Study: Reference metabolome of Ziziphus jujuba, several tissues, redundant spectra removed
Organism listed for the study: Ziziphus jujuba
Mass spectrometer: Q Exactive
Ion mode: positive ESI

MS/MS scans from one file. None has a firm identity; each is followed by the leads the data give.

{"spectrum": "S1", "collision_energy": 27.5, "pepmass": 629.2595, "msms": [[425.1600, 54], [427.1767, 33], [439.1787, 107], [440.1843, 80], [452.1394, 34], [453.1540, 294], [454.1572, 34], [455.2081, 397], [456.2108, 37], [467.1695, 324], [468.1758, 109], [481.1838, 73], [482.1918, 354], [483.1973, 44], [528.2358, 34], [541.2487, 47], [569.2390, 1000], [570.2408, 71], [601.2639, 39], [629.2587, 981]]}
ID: Tentative composition C34H37N4O8+. (p = 0.56).
Assigned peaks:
- 629.2587 = precursor
- 569.2390 = C32H33N4O6+
- 482.1918 = C25H28N3O7+
- 453.1540 = C25H25O8+
- 439.1787 = C28H25NO4+•

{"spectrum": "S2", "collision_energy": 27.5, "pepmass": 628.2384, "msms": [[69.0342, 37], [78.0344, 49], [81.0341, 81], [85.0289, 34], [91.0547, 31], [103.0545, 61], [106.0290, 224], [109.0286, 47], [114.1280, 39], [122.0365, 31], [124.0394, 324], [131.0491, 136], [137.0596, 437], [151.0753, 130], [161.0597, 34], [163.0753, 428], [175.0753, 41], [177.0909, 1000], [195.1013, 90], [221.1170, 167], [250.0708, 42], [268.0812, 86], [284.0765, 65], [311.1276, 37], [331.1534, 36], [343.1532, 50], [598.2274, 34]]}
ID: Tentative composition C32H38NO12+. (p = 0.89).
Assigned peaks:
- 284.0765 = C12H14NO7+
- 268.0812 = C12H14NO6+
- 250.0708 = C12H12NO5+
- 221.1170 = C13H17O3+
- 195.1013 = C11H15O3+
- 177.0909 = C11H13O2+
- 175.0753 = C11H11O2+
- 163.0753 = C10H11O2+
- 151.0753 = C9H11O2+
- 137.0596 = C8H9O2+
- 131.0491 = C9H7O+
- 124.0394 = C6H6NO2+
- 109.0286 = C6H5O2+
- 106.0290 = C6H4NO+
- 103.0545 = C8H7+
- 81.0341 = C5H5O+
- 78.0344 = C5H4N+

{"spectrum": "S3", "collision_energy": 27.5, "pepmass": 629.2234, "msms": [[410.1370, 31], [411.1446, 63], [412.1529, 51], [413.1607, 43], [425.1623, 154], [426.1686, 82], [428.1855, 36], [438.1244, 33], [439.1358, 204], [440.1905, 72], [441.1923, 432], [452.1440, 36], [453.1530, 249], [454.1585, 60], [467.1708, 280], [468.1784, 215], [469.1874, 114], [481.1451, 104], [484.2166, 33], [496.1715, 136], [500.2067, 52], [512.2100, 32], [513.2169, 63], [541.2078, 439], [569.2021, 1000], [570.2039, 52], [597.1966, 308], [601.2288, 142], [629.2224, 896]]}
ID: Tentative composition C33H33N4O9+. (p = 0.59).
Assigned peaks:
- 629.2224 = precursor
- 601.2288 = C32H33N4O8+
- 569.2021 = C31H29N4O7+
- 541.2078 = C30H29N4O6+
- 500.2067 = C30H30NO6+
- 496.1715 = C25H26N3O8+
- 453.1530 = C23H23N3O7+•
- 425.1623 = C25H21N4O3+

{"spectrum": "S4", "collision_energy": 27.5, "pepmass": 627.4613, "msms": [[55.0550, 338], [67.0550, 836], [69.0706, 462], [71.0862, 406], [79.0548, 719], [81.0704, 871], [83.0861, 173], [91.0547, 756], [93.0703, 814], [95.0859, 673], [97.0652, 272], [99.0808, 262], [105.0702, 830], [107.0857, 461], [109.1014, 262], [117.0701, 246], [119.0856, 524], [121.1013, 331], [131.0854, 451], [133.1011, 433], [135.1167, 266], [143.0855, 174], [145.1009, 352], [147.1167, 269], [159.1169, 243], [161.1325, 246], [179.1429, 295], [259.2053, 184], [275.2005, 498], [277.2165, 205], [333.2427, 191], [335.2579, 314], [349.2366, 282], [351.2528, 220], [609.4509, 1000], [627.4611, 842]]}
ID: Tentative composition C39H63O6+.
Assigned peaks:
- 627.4611 = precursor
- 609.4509 = C39H61O5+
- 351.2528 = C21H35O4+
- 335.2579 = C21H35O3+
- 333.2427 = C21H33O3+
- 277.2165 = C18H29O2+
- 275.2005 = C18H27O2+
- 259.2053 = C18H27O+
- 179.1429 = C12H19O+
- 161.1325 = C12H17+
- 159.1169 = C12H15+
- 147.1167 = C11H15+
- 145.1009 = C11H13+
- 143.0855 = C11H11+
- 135.1167 = C10H15+
- 133.1011 = C10H13+
- 131.0854 = C10H11+
- 121.1013 = C9H13+
- 119.0856 = C9H11+
- 117.0701 = C9H9+
- 109.1014 = C8H13+
- 107.0857 = C8H11+
- 105.0702 = C8H9+
- 99.0808 = C6H11O+
- 97.0652 = C6H9O+
- 95.0859 = C7H11+
- 93.0703 = C7H9+
- 91.0547 = C7H7+
- 83.0861 = C6H11+
- 81.0704 = C6H9+
- 79.0548 = C6H7+
- 71.0862 = C5H11+
- 69.0706 = C5H9+
- 67.0550 = C5H7+
- 55.0550 = C4H7+

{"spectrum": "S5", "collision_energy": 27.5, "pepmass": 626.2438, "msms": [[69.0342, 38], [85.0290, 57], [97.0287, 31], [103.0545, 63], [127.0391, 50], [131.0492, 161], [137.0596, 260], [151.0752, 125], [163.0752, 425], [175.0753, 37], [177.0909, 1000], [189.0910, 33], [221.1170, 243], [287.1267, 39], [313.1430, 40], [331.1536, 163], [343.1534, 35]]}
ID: Ion C29H40NO14+, likely [M+NH4]+ of C29H36O14; structure open. (p = 0.88).
Ranked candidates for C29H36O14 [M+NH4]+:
- COc1cc(C2Oc3c(OC)cc(CCCO)cc3C2COC2OC(COC(=O)CC(=O)O)C(O)C(O)C2O)ccc1O (in silico), p=19%
- something else, p=81%
Assigned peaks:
- 331.1536 = C19H23O5+
- 313.1430 = C19H21O4+
- 221.1170 = C13H17O3+
- 177.0909 = C11H13O2+
- 163.0752 = C10H11O2+
- 151.0752 = C9H11O2+
- 137.0596 = C8H9O2+
- 131.0492 = C9H7O+
- 127.0391 = C6H7O3+
- 103.0545 = C8H7+
- 85.0290 = C4H5O2+

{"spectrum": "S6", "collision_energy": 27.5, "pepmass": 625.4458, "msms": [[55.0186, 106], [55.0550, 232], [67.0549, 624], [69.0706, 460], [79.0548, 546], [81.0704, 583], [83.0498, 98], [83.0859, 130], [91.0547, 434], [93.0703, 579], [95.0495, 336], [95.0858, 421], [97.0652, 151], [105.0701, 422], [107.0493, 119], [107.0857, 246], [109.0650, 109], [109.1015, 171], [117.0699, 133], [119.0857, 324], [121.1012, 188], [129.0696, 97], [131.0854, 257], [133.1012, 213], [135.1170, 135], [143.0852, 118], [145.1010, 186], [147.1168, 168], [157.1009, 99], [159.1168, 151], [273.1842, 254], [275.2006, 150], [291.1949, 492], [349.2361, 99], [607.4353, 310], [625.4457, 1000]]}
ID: Tentative composition C39H61O6+. (p = 0.81).
Assigned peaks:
- 625.4457 = precursor
- 607.4353 = C39H59O5+
- 291.1949 = C18H27O3+
- 275.2006 = C18H27O2+
- 159.1168 = C12H15+
- 157.1009 = C12H13+
- 147.1168 = C11H15+
- 145.1010 = C11H13+
- 143.0852 = C11H11+
- 135.1170 = C10H15+
- 133.1012 = C10H13+
- 131.0854 = C10H11+
- 129.0696 = C10H9+
- 121.1012 = C9H13+
- 119.0857 = C9H11+
- 117.0699 = C9H9+
- 109.1015 = C8H13+
- 109.0650 = C7H9O+
- 107.0857 = C8H11+
- 107.0493 = C7H7O+
- 105.0701 = C8H9+
- 97.0652 = C6H9O+
- 95.0858 = C7H11+
- 95.0495 = C6H7O+
- 93.0703 = C7H9+
- 91.0547 = C7H7+
- 83.0859 = C6H11+
- 83.0498 = C5H7O+
- 81.0704 = C6H9+
- 79.0548 = C6H7+
- 69.0706 = C5H9+
- 67.0549 = C5H7+
- 55.0550 = C4H7+
- 55.0186 = C3H3O+

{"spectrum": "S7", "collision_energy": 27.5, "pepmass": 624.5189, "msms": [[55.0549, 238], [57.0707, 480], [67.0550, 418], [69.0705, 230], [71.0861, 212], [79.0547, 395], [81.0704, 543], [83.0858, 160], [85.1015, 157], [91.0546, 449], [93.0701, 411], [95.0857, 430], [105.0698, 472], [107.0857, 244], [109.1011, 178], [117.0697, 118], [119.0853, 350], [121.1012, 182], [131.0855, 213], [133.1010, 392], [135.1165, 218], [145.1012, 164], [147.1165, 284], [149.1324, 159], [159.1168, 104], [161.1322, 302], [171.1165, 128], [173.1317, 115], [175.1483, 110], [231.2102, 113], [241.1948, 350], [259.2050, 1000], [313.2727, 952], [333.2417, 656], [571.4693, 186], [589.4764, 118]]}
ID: The ion is C37H70NO6+. Likely class: Glycerolipids. (p = 0.99).
Assigned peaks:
- 241.1948 = C18H25+
- 231.2102 = C17H27+
- 175.1483 = C13H19+
- 173.1317 = C13H17+
- 171.1165 = C13H15+
- 161.1322 = C12H17+
- 159.1168 = C12H15+
- 149.1324 = C11H17+
- 147.1165 = C11H15+
- 145.1012 = C11H13+
- 135.1165 = C10H15+
- 133.1010 = C10H13+
- 131.0855 = C10H11+
- 121.1012 = C9H13+
- 119.0853 = C9H11+
- 117.0697 = C9H9+
- 109.1011 = C8H13+
- 107.0857 = C8H11+
- 105.0698 = C8H9+
- 95.0857 = C7H11+
- 93.0701 = C7H9+
- 91.0546 = C7H7+
- 85.1015 = C6H13+
- 83.0858 = C6H11+
- 81.0704 = C6H9+
- 79.0547 = C6H7+
- 71.0861 = C5H11+
- 69.0705 = C5H9+
- 67.0550 = C5H7+
- 57.0707 = C4H9+
- 55.0549 = C4H7+

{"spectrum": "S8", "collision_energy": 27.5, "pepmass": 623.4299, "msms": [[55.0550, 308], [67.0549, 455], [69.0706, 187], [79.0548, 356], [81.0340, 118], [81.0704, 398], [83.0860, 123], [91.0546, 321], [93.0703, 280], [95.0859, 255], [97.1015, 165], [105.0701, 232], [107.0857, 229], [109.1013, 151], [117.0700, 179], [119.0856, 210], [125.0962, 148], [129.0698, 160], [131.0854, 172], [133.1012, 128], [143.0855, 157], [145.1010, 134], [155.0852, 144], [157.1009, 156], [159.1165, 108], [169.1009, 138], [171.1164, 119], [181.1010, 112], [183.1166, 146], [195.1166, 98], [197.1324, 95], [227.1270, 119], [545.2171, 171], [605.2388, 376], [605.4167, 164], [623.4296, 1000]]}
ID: Fragments with one fitting formula: 169.1009 C13H13+, 159.1165 C12H15+, 157.1009 C12H13+, 145.1010 C11H13+, 143.0855 C11H11+, 133.1012 C10H13+, 131.0854 C10H11+, 129.0698 C10H9+, 125.0962 C8H13O+, 119.0856 C9H11+, 117.0700 C9H9+, 109.1013 C8H13+, 107.0857 C8H11+, 105.0701 C8H9+, 97.1015 C7H13+, 95.0859 C7H11+, 93.0703 C7H9+, 91.0546 C7H7+, 83.0860 C6H11+, 81.0704 C6H9+, 81.0340 C5H5O+, 79.0548 C6H7+. Formula: undetermined. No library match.

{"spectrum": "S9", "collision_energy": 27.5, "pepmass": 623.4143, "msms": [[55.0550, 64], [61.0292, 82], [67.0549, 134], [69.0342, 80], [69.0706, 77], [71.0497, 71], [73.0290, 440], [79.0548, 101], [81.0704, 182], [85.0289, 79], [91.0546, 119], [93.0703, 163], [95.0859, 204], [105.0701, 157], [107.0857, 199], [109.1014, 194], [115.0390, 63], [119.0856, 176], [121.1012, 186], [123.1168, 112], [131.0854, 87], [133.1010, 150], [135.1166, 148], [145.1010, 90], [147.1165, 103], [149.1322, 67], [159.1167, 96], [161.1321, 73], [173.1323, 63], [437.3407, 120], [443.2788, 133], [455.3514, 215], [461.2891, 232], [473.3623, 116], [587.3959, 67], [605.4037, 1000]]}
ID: [M+H]+ of C35H58O9; a weak lead is CC1CC(C(O)C(C)(C)O)OC2C1C1(C)CCC34CC35CCC(OC3OCC(O)C(O)C3O)C(C)(C)C5CCC4C1(C)C2O or something close to it. (p = 0.50).
Ranked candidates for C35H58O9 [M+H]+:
- CC1CC(C(O)C(C)(C)O)OC2C1C1(C)CCC34CC35CCC(OC3OCC(O)C(O)C3O)C(C)(C)C5CCC4C1(C)C2O, p=26%
- something else, p=74%
Assigned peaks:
- 605.4037 = C35H57O8+
- 587.3959 = C35H55O7+
- 473.3623 = C30H49O4+
- 461.2891 = C27H41O6+
- 455.3514 = C30H47O3+
- 173.1323 = C13H17+
- 161.1321 = C12H17+
- 159.1167 = C12H15+
- 149.1322 = C11H17+
- 147.1165 = C11H15+
- 145.1010 = C11H13+
- 135.1166 = C10H15+
- 133.1010 = C10H13+
- 131.0854 = C10H11+
- 123.1168 = C9H15+
- 121.1012 = C9H13+
- 119.0856 = C9H11+
- 115.0390 = C5H7O3+
- 109.1014 = C8H13+
- 107.0857 = C8H11+
- 105.0701 = C8H9+
- 95.0859 = C7H11+
- 93.0703 = C7H9+
- 91.0546 = C7H7+
- 85.0289 = C4H5O2+
- 81.0704 = C6H9+
- 79.0548 = C6H7+
- 73.0290 = C3H5O2+
- 71.0497 = C4H7O+
- 69.0706 = C5H9+
- 69.0342 = C4H5O+
- 67.0549 = C5H7+
- 61.0292 = C2H5O2+
- 55.0550 = C4H7+

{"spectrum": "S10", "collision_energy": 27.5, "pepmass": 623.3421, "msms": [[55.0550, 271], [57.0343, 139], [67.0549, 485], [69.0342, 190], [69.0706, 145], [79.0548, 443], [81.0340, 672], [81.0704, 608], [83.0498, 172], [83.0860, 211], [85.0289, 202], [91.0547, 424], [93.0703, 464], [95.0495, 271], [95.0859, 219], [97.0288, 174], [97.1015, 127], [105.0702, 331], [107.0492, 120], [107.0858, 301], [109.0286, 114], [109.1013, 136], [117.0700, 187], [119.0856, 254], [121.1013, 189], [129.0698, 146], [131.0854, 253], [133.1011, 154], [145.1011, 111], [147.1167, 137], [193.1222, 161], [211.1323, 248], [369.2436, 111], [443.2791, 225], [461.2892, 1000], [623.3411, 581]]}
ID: Tentative composition C33H51O11+. (p = 0.56).
Assigned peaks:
- 623.3411 = precursor
- 461.2892 = C27H41O6+
- 443.2791 = C27H39O5+
- 369.2436 = C24H33O3+
- 211.1323 = C12H19O3+
- 193.1222 = C12H17O2+
- 147.1167 = C11H15+
- 145.1011 = C11H13+
- 133.1011 = C10H13+
- 131.0854 = C10H11+
- 129.0698 = C10H9+
- 121.1013 = C9H13+
- 119.0856 = C9H11+
- 117.0700 = C9H9+
- 109.1013 = C8H13+
- 109.0286 = C6H5O2+
- 107.0858 = C8H11+
- 107.0492 = C7H7O+
- 105.0702 = C8H9+
- 97.1015 = C7H13+
- 97.0288 = C5H5O2+
- 95.0859 = C7H11+
- 95.0495 = C6H7O+
- 93.0703 = C7H9+
- 91.0547 = C7H7+
- 85.0289 = C4H5O2+
- 83.0860 = C6H11+
- 83.0498 = C5H7O+
- 81.0704 = C6H9+
- 81.0340 = C5H5O+
- 79.0548 = C6H7+
- 69.0706 = C5H9+
- 69.0342 = C4H5O+
- 67.0549 = C5H7+
- 57.0343 = C3H5O+
- 55.0550 = C4H7+

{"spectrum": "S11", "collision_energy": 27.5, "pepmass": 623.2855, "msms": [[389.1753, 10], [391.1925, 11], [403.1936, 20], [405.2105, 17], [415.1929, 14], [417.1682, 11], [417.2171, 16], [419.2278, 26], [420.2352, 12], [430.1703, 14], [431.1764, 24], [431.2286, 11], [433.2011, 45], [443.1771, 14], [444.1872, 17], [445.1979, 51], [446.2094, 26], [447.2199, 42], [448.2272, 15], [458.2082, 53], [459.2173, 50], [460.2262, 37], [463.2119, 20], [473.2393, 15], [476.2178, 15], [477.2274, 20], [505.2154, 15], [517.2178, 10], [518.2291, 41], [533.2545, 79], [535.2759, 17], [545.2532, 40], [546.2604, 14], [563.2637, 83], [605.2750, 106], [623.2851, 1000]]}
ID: Tentative composition C36H39N4O6+. (p = 0.63).
Assigned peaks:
- 623.2851 = precursor
- 605.2750 = C36H37N4O5+
- 546.2604 = C31H36N3O6+
- 545.2532 = C31H35N3O6+•
- 533.2545 = C33H33N4O3+
- 518.2291 = C29H32N3O6+
- 505.2154 = C35H27N3O+•
- 477.2274 = C29H33O6+
- 476.2178 = C27H30N3O5+
- 473.2393 = C24H33N4O6+
- 458.2082 = C27H28N3O4+
- 448.2272 = C31H30NO2+
- 443.1771 = C30H23N2O2+
- 433.2011 = C27H29O5+
- 431.2286 = C22H31N4O5+
- 431.1764 = C29H23N2O2+
- 417.2171 = C26H29N2O3+
- 417.1682 = C24H23N3O4+•
- 415.1929 = C28H23N4+
- 405.2105 = C29H27NO+•
- 403.1936 = C29H25NO+•
- 391.1925 = C26H23N4+

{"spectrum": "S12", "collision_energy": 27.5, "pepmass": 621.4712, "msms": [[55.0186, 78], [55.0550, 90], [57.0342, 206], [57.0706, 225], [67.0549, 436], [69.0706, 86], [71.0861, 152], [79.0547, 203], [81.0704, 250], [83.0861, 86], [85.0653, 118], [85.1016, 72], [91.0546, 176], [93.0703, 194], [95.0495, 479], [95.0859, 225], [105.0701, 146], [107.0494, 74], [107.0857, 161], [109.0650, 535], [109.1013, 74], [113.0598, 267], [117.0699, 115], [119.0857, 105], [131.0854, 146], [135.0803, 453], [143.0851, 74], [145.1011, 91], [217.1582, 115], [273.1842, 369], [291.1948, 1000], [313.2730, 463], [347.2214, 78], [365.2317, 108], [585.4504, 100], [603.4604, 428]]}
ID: The ion is C37H65O7+. (p = 0.93).
Assigned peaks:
- 585.4504 = C37H61O5+
- 365.2317 = C21H33O5+
- 347.2214 = C21H31O4+
- 217.1582 = C15H21O+
- 145.1011 = C11H13+
- 143.0851 = C11H11+
- 135.0803 = C9H11O+
- 131.0854 = C10H11+
- 119.0857 = C9H11+
- 117.0699 = C9H9+
- 113.0598 = C6H9O2+
- 109.1013 = C8H13+
- 109.0650 = C7H9O+
- 107.0857 = C8H11+
- 107.0494 = C7H7O+
- 105.0701 = C8H9+
- 95.0859 = C7H11+
- 95.0495 = C6H7O+
- 93.0703 = C7H9+
- 91.0546 = C7H7+
- 85.1016 = C6H13+
- 85.0653 = C5H9O+
- 83.0861 = C6H11+
- 81.0704 = C6H9+
- 79.0547 = C6H7+
- 71.0861 = C5H11+
- 69.0706 = C5H9+
- 67.0549 = C5H7+
- 57.0706 = C4H9+
- 57.0342 = C3H5O+
- 55.0550 = C4H7+
- 55.0186 = C3H3O+

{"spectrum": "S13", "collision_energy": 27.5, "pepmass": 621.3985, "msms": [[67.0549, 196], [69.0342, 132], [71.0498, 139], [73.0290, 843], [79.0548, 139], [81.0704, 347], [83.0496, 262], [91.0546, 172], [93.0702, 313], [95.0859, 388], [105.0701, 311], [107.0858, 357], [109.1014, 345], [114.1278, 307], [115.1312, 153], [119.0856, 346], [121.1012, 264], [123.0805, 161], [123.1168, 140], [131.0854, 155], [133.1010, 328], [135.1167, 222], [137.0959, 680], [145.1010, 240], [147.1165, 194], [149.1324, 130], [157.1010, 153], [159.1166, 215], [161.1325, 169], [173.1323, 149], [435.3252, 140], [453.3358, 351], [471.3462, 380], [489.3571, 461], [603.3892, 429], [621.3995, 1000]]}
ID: [M+H]+ of C35H56O9; a weak lead is Cimigenol 3-O-xylopyranoside, CC1CC2OC3(OC2C(C)(C)O)C1C1(C)CCC24CC25CCC(OC2OCC(O)C(O)C2O)C(C)(C)C5CCC4C1(C)C3O or something close to it. (p = 0.50).
Assigned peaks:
- 621.3995 = precursor
- 603.3892 = C35H55O8+
- 489.3571 = C30H49O5+
- 471.3462 = C30H47O4+
- 453.3358 = C30H45O3+
- 173.1323 = C13H17+
- 161.1325 = C12H17+
- 159.1166 = C12H15+
- 157.1010 = C12H13+
- 149.1324 = C11H17+
- 147.1165 = C11H15+
- 145.1010 = C11H13+
- 137.0959 = C9H13O+
- 135.1167 = C10H15+
- 133.1010 = C10H13+
- 131.0854 = C10H11+
- 123.1168 = C9H15+
- 123.0805 = C8H11O+
- 121.1012 = C9H13+
- 119.0856 = C9H11+
- 109.1014 = C8H13+
- 107.0858 = C8H11+
- 105.0701 = C8H9+
- 95.0859 = C7H11+
- 93.0702 = C7H9+
- 91.0546 = C7H7+
- 83.0496 = C5H7O+
- 81.0704 = C6H9+
- 79.0548 = C6H7+
- 73.0290 = C3H5O2+
- 71.0498 = C4H7O+
- 69.0342 = C4H5O+
- 67.0549 = C5H7+

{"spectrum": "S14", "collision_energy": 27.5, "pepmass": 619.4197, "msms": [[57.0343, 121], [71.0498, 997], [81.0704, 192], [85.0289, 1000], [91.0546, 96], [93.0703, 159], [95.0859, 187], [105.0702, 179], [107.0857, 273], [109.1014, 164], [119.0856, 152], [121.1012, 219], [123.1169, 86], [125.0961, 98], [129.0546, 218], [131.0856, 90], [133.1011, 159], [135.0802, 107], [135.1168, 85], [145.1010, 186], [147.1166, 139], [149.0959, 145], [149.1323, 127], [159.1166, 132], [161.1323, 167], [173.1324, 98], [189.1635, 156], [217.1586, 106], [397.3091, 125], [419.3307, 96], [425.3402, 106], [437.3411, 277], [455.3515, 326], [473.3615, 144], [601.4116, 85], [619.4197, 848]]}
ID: [M+H]+ of C36H58O8; a weak lead is Prosaikogenin G, CC1OC(OC2CCC3(C)C(CCC4(C)C3C=CC35OCC6(CCC(C)(C)CC63)C(O)CC45C)C2(C)CO)C(O)C(O)C1O or something close to it. (p = 0.55).
Ranked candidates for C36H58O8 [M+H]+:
- Prosaikogenin G, CC1OC(OC2CCC3(C)C(CCC4(C)C3C=CC35OCC6(CCC(C)(C)CC63)C(O)CC45C)C2(C)CO)C(O)C(O)C1O, p=34%
- CC1OC(OC2CC3(C)C4(C)CCC5C(C)(CO)C(O)CCC5(C)C4C=CC34OCC23CCC(C)(C)CC34)C(O)C(O)C1O, p=16%
- Prosapogenin D, CC1OC(OC2CCC3(C)C(CCC4(C)C3C=CC3=C5CC(C)(C)CCC5(CO)C(O)CC34C)C2(C)CO)C(O)C(O)C1O, p=7%
- CC1OC(OC2CC(C)(C)CC3C4=CCC5C6(C)CCC(O)C(C)(CO)C6CCC5(C)C4(C)C(=O)CC23C)C(O)C(O)C1O, p=3%
- something else, p=40%
Assigned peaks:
- 619.4197 = precursor
- 601.4116 = C36H57O7+
- 455.3515 = C30H47O3+
- 437.3411 = C30H45O2+
- 217.1586 = C15H21O+
- 189.1635 = C14H21+
- 173.1324 = C13H17+
- 161.1323 = C12H17+
- 159.1166 = C12H15+
- 149.1323 = C11H17+
- 149.0959 = C10H13O+
- 147.1166 = C11H15+
- 145.1010 = C11H13+
- 135.1168 = C10H15+
- 135.0802 = C9H11O+
- 133.1011 = C10H13+
- 131.0856 = C10H11+
- 129.0546 = C6H9O3+
- 125.0961 = C8H13O+
- 123.1169 = C9H15+
- 121.1012 = C9H13+
- 119.0856 = C9H11+
- 109.1014 = C8H13+
- 107.0857 = C8H11+
- 105.0702 = C8H9+
- 95.0859 = C7H11+
- 93.0703 = C7H9+
- 91.0546 = C7H7+
- 85.0289 = C4H5O2+
- 81.0704 = C6H9+
- 71.0498 = C4H7O+
- 57.0343 = C3H5O+

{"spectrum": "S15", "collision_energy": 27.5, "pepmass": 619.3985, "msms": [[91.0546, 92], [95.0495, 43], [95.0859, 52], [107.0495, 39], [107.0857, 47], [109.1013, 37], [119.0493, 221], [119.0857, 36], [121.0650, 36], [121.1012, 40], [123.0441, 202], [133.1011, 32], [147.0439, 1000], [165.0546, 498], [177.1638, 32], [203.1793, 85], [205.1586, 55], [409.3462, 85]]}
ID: [M+H]+ of C39H54O6; a weak lead is 3-O-cis-Coumaroylmaslinic acid, CC1(C)CCC2(C(=O)O)CCC3(C)C(=CCC4C5(C)CC(O)C(OC(=O)C=Cc6ccc(O)cc6)C(C)(C)C5CCC43C)C2C1 or something close to it. (p = 0.52).
Ranked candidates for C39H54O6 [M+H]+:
- 3-O-cis-Coumaroylmaslinic acid, CC1(C)CCC2(C(=O)O)CCC3(C)C(=CCC4C5(C)CC(O)C(OC(=O)C=Cc6ccc(O)cc6)C(C)(C)C5CCC43C)C2C1, p=18%
- CC1CCC2(C(=O)O)CCC3(C)C(=CCC4C5(C)CC(O)C(OC(=O)C=Cc6ccc(O)cc6)C(C)(C)C5CCC43C)C2C1C, p=8%
- something else, p=74%
Assigned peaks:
- 409.3462 = C29H45O+
- 205.1586 = C14H21O+
- 203.1793 = C15H23+
- 165.0546 = C9H9O3+
- 147.0439 = C9H7O2+
- 123.0441 = C7H7O2+
- 121.1012 = C9H13+
- 119.0493 = C8H7O+
- 107.0857 = C8H11+
- 95.0859 = C7H11+
- 95.0495 = C6H7O+
- 91.0546 = C7H7+
